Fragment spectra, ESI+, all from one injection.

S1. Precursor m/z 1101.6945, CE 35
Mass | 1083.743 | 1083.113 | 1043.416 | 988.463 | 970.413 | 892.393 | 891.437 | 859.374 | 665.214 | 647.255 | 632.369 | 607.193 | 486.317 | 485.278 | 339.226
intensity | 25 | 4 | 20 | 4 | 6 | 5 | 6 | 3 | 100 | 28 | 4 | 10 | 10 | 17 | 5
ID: Tentatively Aureobasidin A, CCC(C)C1NC(=O)C2CCCN2C(=O)C(Cc2ccccc2)N(C)C(=O)C(Cc2ccccc2)NC(=O)C(C(C)C)N(C)C(=O)C(C(C)CC)OC(=O)C(C(C)(C)O)N(C)C(=O)C(CC(C)C)NC(=O)C(C(C)C)N(C)C1=O or a related isomer (C60H92N8O11, [M+H]+). A better scan would help confirm this. (p = 0.52). RT = 2082 s.
Annotated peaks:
- 665.214: C31H33N6O11+
Ranked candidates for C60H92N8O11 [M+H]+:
- Aureobasidin A, CCC(C)C1NC(=O)C2CCCN2C(=O)C(Cc2ccccc2)N(C)C(=O)C(Cc2ccccc2)NC(=O)C(C(C)C)N(C)C(=O)C(C(C)CC)OC(=O)C(C(C)(C)O)N(C)C(=O)C(CC(C)C)NC(=O)C(C(C)C)N(C)C1=O 0.52
- other 0.48

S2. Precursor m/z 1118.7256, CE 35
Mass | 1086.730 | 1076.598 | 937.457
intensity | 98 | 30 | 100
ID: Ion formula probably C60H96N9O11+. This ion alone may not settle the call. Much of the strong signal is not assigned to this ion. RT = 2085 s

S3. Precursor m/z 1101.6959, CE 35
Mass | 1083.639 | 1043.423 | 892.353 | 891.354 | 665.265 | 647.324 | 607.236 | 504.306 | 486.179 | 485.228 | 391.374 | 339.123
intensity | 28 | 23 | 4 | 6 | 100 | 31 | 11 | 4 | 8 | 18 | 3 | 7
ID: Tentatively Aureobasidin A, CCC(C)C1NC(=O)C2CCCN2C(=O)C(Cc2ccccc2)N(C)C(=O)C(Cc2ccccc2)NC(=O)C(C(C)C)N(C)C(=O)C(C(C)CC)OC(=O)C(C(C)(C)O)N(C)C(=O)C(CC(C)C)NC(=O)C(C(C)C)N(C)C1=O or a related isomer (C60H92N8O11, [M+H]+). A better scan would help confirm this. (p = 0.52). RT = 2117 s.
Ranked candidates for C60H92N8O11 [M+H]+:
- Aureobasidin A, CCC(C)C1NC(=O)C2CCCN2C(=O)C(Cc2ccccc2)N(C)C(=O)C(Cc2ccccc2)NC(=O)C(C(C)C)N(C)C(=O)C(C(C)CC)OC(=O)C(C(C)(C)O)N(C)C(=O)C(CC(C)C)NC(=O)C(C(C)C)N(C)C1=O 0.52
- CCC(C)C1OC(=O)C(C(C)(C)O)N(C)C(=O)C(CC(C)C)NC(=O)C(C(C)C)N(C)C(=O)C(CC(C)C)NC(=O)C2CCCN2C(=O)C(Cc2ccccc2)N(C)C(=O)C(Cc2ccccc2)NC(=O)C(C(C)C)N(C)C1=O 0.06
- other 0.42

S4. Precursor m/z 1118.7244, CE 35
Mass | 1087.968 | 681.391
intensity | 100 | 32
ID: Ion formula probably C60H96N9O11+. This ion alone may not settle the call. Much of the strong signal is not assigned to this ion. RT = 2137 s

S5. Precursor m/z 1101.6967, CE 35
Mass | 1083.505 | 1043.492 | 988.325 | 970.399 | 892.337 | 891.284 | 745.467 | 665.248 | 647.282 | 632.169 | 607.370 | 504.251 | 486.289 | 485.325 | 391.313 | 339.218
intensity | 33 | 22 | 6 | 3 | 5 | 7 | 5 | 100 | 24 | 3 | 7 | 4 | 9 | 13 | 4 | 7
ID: Tentatively Aureobasidin A, CCC(C)C1NC(=O)C2CCCN2C(=O)C(Cc2ccccc2)N(C)C(=O)C(Cc2ccccc2)NC(=O)C(C(C)C)N(C)C(=O)C(C(C)CC)OC(=O)C(C(C)(C)O)N(C)C(=O)C(CC(C)C)NC(=O)C(C(C)C)N(C)C1=O or a related isomer (C60H92N8O11, [M+H]+). (p = 0.56). RT = 2137 s.
Annotated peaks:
- 665.248: C33H37N4O11+
Ranked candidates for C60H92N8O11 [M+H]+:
- Aureobasidin A, CCC(C)C1NC(=O)C2CCCN2C(=O)C(Cc2ccccc2)N(C)C(=O)C(Cc2ccccc2)NC(=O)C(C(C)C)N(C)C(=O)C(C(C)CC)OC(=O)C(C(C)(C)O)N(C)C(=O)C(CC(C)C)NC(=O)C(C(C)C)N(C)C1=O 0.56
- CCC(C)C1OC(=O)C(C(C)(C)O)N(C)C(=O)C(CC(C)C)NC(=O)C(C(C)C)N(C)C(=O)C(CC(C)C)NC(=O)C2CCCN2C(=O)C(Cc2ccccc2)N(C)C(=O)C(Cc2ccccc2)NC(=O)C(C(C)C)N(C)C1=O 0.04
- other 0.40

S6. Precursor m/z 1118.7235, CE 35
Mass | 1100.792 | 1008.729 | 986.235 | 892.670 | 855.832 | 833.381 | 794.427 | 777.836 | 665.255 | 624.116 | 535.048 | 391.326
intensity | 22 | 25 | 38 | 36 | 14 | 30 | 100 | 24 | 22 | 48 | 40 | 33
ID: Ion formula probably C60H96N9O11+. This ion alone may not settle the call. Much of the strong signal is not assigned to this ion. RT = 2142 s

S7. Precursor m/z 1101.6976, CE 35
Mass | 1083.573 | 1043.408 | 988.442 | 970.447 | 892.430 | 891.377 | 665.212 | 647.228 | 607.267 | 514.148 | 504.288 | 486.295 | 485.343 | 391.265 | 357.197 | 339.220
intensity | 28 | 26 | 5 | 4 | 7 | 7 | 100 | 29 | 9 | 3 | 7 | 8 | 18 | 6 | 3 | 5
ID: Tentatively Aureobasidin A, CCC(C)C1NC(=O)C2CCCN2C(=O)C(Cc2ccccc2)N(C)C(=O)C(Cc2ccccc2)NC(=O)C(C(C)C)N(C)C(=O)C(C(C)CC)OC(=O)C(C(C)(C)O)N(C)C(=O)C(CC(C)C)NC(=O)C(C(C)C)N(C)C1=O or a related isomer (C60H92N8O11, [M+H]+). A better scan would help confirm this. (p = 0.52). RT = 2162 s.
Annotated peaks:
- 339.220: C20H27N4O+
- 647.228: C34H35N2O11+
Ranked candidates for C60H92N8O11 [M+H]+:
- Aureobasidin A, CCC(C)C1NC(=O)C2CCCN2C(=O)C(Cc2ccccc2)N(C)C(=O)C(Cc2ccccc2)NC(=O)C(C(C)C)N(C)C(=O)C(C(C)CC)OC(=O)C(C(C)(C)O)N(C)C(=O)C(CC(C)C)NC(=O)C(C(C)C)N(C)C1=O 0.52
- CCC(C)C1OC(=O)C(C(C)(C)O)N(C)C(=O)C(CC(C)C)NC(=O)C(C(C)C)N(C)C(=O)C(CC(C)C)NC(=O)C2CCCN2C(=O)C(Cc2ccccc2)N(C)C(=O)C(Cc2ccccc2)NC(=O)C(C(C)C)N(C)C1=O 0.05
- CCC(C)C1NC(=O)C2CCCN2C(=O)C(Cc2ccccc2)N(C)C(=O)C(Cc2ccccc2)NC(=O)C(C(C)C)N(C)C(=O)C(C(C)CC)OC(=O)C(C(O)CC)N(C)C(=O)C(CC(C)C)NC(=O)C(C(C)C)N(C)C1=O 0.03
- other 0.40

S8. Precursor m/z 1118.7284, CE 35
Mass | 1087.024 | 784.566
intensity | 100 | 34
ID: Ion formula probably C60H96N9O11+. This ion alone may not settle the call. Much of the strong signal is not assigned to this ion. RT = 2179 s

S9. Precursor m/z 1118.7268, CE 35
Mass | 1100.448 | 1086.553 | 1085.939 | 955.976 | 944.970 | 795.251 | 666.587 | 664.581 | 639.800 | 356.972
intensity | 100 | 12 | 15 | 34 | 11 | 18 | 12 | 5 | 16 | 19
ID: Ion formula probably C60H96N9O11+. This ion alone may not settle the call. Much of the strong signal is not assigned to this ion. RT = 2183 s

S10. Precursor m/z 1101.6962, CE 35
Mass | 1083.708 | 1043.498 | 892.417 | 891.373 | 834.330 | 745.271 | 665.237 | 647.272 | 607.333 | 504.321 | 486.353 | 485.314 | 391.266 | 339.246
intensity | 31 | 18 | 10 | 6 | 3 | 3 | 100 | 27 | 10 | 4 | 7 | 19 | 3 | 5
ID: Tentatively Aureobasidin A, CCC(C)C1NC(=O)C2CCCN2C(=O)C(Cc2ccccc2)N(C)C(=O)C(Cc2ccccc2)NC(=O)C(C(C)C)N(C)C(=O)C(C(C)CC)OC(=O)C(C(C)(C)O)N(C)C(=O)C(CC(C)C)NC(=O)C(C(C)C)N(C)C1=O or a related isomer (C60H92N8O11, [M+H]+). Class: Peptidomimetics. A better scan would help confirm this. (p = 0.52). RT = 2184 s.
Annotated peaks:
- 665.237: C30H33N8O10+
Ranked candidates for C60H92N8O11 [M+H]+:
- Aureobasidin A, CCC(C)C1NC(=O)C2CCCN2C(=O)C(Cc2ccccc2)N(C)C(=O)C(Cc2ccccc2)NC(=O)C(C(C)C)N(C)C(=O)C(C(C)CC)OC(=O)C(C(C)(C)O)N(C)C(=O)C(CC(C)C)NC(=O)C(C(C)C)N(C)C1=O 0.52
- CCC(C)C1OC(=O)C(C(C)(C)O)N(C)C(=O)C(CC(C)C)NC(=O)C(C(C)C)N(C)C(=O)C(CC(C)C)NC(=O)C2CCCN2C(=O)C(Cc2ccccc2)N(C)C(=O)C(Cc2ccccc2)NC(=O)C(C(C)C)N(C)C1=O 0.09
- CCC(C)C1NC(=O)C2CCCN2C(=O)C(Cc2ccccc2)N(C)C(=O)C(Cc2ccccc2)NC(=O)C(C(C)C)N(C)C(=O)C(C(C)CC)OC(=O)C(C(O)CC)N(C)C(=O)C(CC(C)C)NC(=O)C(C(C)C)N(C)C1=O 0.05
- CCC(C)C1N=C(O)C2CCCN2C(=O)C(C(O)c2ccccc2)N(C)C(=O)C(Cc2ccccc2)N=C(O)C(C(C)C)N(C)C(=O)C(C(C)CC)OC(=O)C(C(C)C)N(C)C(=O)C(CC(C)C)N=C(O)C(C(C)C)N(C)C1=O 0.03
- CCC(C)C1NC(=O)C2CCCN2C(=O)C(Cc2ccccc2)N(C)C(=O)C(Cc2ccccc2)NC(=O)C(C(C)C)N(C)C(=O)C(C(C)CC)OC(=O)C(C(C)CO)N(C)C(=O)C(CC(C)C)NC(=O)C(C(C)C)N(C)C1=O 0.03
- other 0.28

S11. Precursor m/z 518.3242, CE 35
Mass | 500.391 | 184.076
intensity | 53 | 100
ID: A weak lead: LPC 18:3, C26H48NO7P, [M+H]+. A better scan would help confirm this. (p = 0.66). RT = 2217 s.
Annotated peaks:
- 184.076: C12H10NO+

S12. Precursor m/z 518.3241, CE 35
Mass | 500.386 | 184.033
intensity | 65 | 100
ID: Ion formula probably C26H49NO7P+. A better scan would help confirm this. Much of the strong signal is not assigned to this ion. RT = 2219 s

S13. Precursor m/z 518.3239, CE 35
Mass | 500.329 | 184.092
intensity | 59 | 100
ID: Ion formula probably C26H49NO7P+. A better scan would help confirm this. Much of the strong signal is not assigned to this ion. RT = 2221 s

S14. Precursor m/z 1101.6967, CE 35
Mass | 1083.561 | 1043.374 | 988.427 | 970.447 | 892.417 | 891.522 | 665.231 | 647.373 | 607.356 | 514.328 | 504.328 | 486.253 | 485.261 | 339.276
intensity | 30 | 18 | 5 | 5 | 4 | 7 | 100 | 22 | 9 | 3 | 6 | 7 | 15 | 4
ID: Tentatively Aureobasidin A, CCC(C)C1NC(=O)C2CCCN2C(=O)C(Cc2ccccc2)N(C)C(=O)C(Cc2ccccc2)NC(=O)C(C(C)C)N(C)C(=O)C(C(C)CC)OC(=O)C(C(C)(C)O)N(C)C(=O)C(CC(C)C)NC(=O)C(C(C)C)N(C)C1=O or a related isomer (C60H92N8O11, [M+H]+). (p = 0.56). RT = 2225 s.
Annotated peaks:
- 665.231: C30H33N8O10+
- 891.522: C48H71N6O10+
Ranked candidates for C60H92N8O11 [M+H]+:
- Aureobasidin A, CCC(C)C1NC(=O)C2CCCN2C(=O)C(Cc2ccccc2)N(C)C(=O)C(Cc2ccccc2)NC(=O)C(C(C)C)N(C)C(=O)C(C(C)CC)OC(=O)C(C(C)(C)O)N(C)C(=O)C(CC(C)C)NC(=O)C(C(C)C)N(C)C1=O 0.56
- other 0.44

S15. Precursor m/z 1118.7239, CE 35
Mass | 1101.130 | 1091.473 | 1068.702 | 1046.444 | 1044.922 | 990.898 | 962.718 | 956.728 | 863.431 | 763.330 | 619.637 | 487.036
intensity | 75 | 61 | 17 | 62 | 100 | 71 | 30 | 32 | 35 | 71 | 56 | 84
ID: Ion formula probably C60H96N9O11+. This ion alone may not settle the call. Much of the strong signal is not assigned to this ion. RT = 2233 s

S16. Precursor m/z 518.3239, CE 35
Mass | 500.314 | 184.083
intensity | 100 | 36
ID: Ion formula probably C26H49NO7P+. A better scan would help confirm this. (p = 0.69). RT = 2250 s.
Annotated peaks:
- 500.314: C26H47NO6P+ (H2O lost)

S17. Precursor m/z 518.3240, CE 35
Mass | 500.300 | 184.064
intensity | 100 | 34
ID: Ion formula probably C26H49NO7P+. A better scan would help confirm this. Much of the strong signal is not assigned to this ion. RT = 2252 s

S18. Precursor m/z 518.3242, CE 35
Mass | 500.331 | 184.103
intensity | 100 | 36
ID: Ion formula probably C26H49NO7P+. A better scan would help confirm this. Much of the strong signal is not assigned to this ion. RT = 2253 s

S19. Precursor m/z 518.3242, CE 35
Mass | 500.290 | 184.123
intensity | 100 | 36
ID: Ion formula probably C26H49NO7P+. A better scan would help confirm this. (p = 0.69). RT = 2255 s

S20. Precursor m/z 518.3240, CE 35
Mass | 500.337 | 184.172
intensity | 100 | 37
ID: Composition C26H49NO7P+; not identified further. A better scan would help confirm this. Much of the strong signal is not assigned to this ion. RT = 2257 s

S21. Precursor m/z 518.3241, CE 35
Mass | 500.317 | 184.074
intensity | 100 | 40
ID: Ion formula probably C26H49NO7P+. A better scan would help confirm this. (p = 0.69). RT = 2259 s.
Annotated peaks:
- 500.317: C26H47NO6P+ (H2O lost)

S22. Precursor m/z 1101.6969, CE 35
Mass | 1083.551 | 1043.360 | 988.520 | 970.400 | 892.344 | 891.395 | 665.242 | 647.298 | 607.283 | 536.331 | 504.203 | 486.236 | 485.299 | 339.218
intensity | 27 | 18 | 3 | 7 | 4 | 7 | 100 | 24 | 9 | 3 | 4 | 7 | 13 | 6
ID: Tentatively Aureobasidin A, CCC(C)C1NC(=O)C2CCCN2C(=O)C(Cc2ccccc2)N(C)C(=O)C(Cc2ccccc2)NC(=O)C(C(C)C)N(C)C(=O)C(C(C)CC)OC(=O)C(C(C)(C)O)N(C)C(=O)C(CC(C)C)NC(=O)C(C(C)C)N(C)C1=O or a related isomer (C60H92N8O11, [M+H]+). A better scan would help confirm this. (p = 0.52). RT = 2259 s.
Annotated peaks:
- 665.242: C33H37N4O11+
Ranked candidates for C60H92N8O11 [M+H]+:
- Aureobasidin A, CCC(C)C1NC(=O)C2CCCN2C(=O)C(Cc2ccccc2)N(C)C(=O)C(Cc2ccccc2)NC(=O)C(C(C)C)N(C)C(=O)C(C(C)CC)OC(=O)C(C(C)(C)O)N(C)C(=O)C(CC(C)C)NC(=O)C(C(C)C)N(C)C1=O 0.52
- CCC(C)C1OC(=O)C(C(C)(C)O)N(C)C(=O)C(CC(C)C)NC(=O)C(C(C)C)N(C)C(=O)C(CC(C)C)NC(=O)C2CCCN2C(=O)C(Cc2ccccc2)N(C)C(=O)C(Cc2ccccc2)NC(=O)C(C(C)C)N(C)C1=O 0.07
- CCC(C)C1NC(=O)C2CCCN2C(=O)C(Cc2ccccc2)N(C)C(=O)C(Cc2ccccc2)NC(=O)C(C(C)C)N(C)C(=O)C(C(C)CC)OC(=O)C(C(C)CO)N(C)C(=O)C(CC(C)C)NC(=O)C(C(C)C)N(C)C1=O 0.03
- other 0.38

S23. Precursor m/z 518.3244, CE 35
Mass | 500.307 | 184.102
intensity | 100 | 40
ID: Composition C26H49NO7P+; not identified further. A better scan would help confirm this. RT = 2261 s

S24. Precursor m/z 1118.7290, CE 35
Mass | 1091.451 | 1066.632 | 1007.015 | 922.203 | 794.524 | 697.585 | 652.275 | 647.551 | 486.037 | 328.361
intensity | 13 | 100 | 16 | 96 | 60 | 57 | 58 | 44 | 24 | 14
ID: Ion formula probably C60H96N9O11+. This ion alone may not settle the call. (p = 0.74). RT = 2270 s

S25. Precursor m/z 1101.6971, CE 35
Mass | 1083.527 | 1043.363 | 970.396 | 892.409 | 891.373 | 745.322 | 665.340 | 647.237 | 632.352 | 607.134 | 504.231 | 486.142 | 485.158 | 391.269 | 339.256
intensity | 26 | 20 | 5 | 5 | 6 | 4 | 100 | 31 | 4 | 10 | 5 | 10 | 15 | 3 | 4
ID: Tentatively Aureobasidin A, CCC(C)C1NC(=O)C2CCCN2C(=O)C(Cc2ccccc2)N(C)C(=O)C(Cc2ccccc2)NC(=O)C(C(C)C)N(C)C(=O)C(C(C)CC)OC(=O)C(C(C)(C)O)N(C)C(=O)C(CC(C)C)NC(=O)C(C(C)C)N(C)C1=O or a related isomer (C60H92N8O11, [M+H]+). A better scan would help confirm this. (p = 0.52). RT = 2282 s.
Ranked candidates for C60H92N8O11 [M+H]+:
- Aureobasidin A, CCC(C)C1NC(=O)C2CCCN2C(=O)C(Cc2ccccc2)N(C)C(=O)C(Cc2ccccc2)NC(=O)C(C(C)C)N(C)C(=O)C(C(C)CC)OC(=O)C(C(C)(C)O)N(C)C(=O)C(CC(C)C)NC(=O)C(C(C)C)N(C)C1=O 0.52
- CCC(C)C1OC(=O)C(C(C)(C)O)N(C)C(=O)C(CC(C)C)NC(=O)C(C(C)C)N(C)C(=O)C(CC(C)C)NC(=O)C2CCCN2C(=O)C(Cc2ccccc2)N(C)C(=O)C(Cc2ccccc2)NC(=O)C(C(C)C)N(C)C1=O 0.09
- CCC(C)C1NC(=O)C2CCCN2C(=O)C(Cc2ccccc2)N(C)C(=O)C(Cc2ccccc2)NC(=O)C(C(C)C)N(C)C(=O)C(C(C)CC)OC(=O)C(C(O)CC)N(C)C(=O)C(CC(C)C)NC(=O)C(C(C)C)N(C)C1=O 0.05
- CCC(C)C1N=C(O)C2CCCN2C(=O)C(C(O)c2ccccc2)N(C)C(=O)C(Cc2ccccc2)N=C(O)C(C(C)C)N(C)C(=O)C(C(C)CC)OC(=O)C(C(C)C)N(C)C(=O)C(CC(C)C)N=C(O)C(C(C)C)N(C)C1=O 0.04
- other 0.30

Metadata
Species named by the depositors: Brassica oleracea var. capitata
MS platform: LTQ-FT (Thermo Fisher Scientific)
Sample: organism: Brassica oleracea var. capitata; cultivar: Satsuki Jouou; tissue: leaf
Study: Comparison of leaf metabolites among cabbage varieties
